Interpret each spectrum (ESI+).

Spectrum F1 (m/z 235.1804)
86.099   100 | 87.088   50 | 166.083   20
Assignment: Tentative composition C14H23N2O+. Some main peaks are unassigned, so the spectrum may be mixed. tR 1.1 min. Energy setting: 35.

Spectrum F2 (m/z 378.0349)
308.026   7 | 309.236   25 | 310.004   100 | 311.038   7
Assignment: Likely inorganic or metal-containing ion. This scan alone may not settle the call. tR 1.1 min. Energy setting: 35.

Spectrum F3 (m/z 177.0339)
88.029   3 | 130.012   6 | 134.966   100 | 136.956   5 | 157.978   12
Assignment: Likely inorganic or metal-containing ion. This scan alone may not settle the call. tR 1.1 min. Energy setting: 35.

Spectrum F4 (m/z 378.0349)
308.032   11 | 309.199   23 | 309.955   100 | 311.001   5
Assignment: Likely inorganic or metal-containing ion. This scan alone may not settle the call. tR 1.1 min. Energy setting: 35.

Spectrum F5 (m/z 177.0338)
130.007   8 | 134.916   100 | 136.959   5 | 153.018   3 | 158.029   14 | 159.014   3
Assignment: Likely inorganic or metal-containing ion. This scan alone may not settle the call. tR 1.1 min. Energy setting: 35.

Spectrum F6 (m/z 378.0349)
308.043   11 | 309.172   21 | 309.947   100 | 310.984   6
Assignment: Likely inorganic or metal-containing ion. This scan alone may not settle the call. tR 1.1 min. Energy setting: 35.

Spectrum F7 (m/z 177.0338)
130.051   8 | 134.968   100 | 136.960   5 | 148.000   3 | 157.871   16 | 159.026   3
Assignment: Likely inorganic or metal-containing ion. This scan alone may not settle the call. tR 1.1 min. Energy setting: 35.

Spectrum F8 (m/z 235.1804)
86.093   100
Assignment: Tentative composition C14H23N2O+. Some main peaks are unassigned, so the spectrum may be mixed. tR 1.1 min. Energy setting: 35.

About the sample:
Listed for the study as a whole: Jatropha curcas, blank sample
Acquired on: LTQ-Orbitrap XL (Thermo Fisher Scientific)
Sample: organism: Jatropha curcas; isolate: KDRI2022_SE15_JC0003; tissue: fruit; dev stage: stage 3
Dataset: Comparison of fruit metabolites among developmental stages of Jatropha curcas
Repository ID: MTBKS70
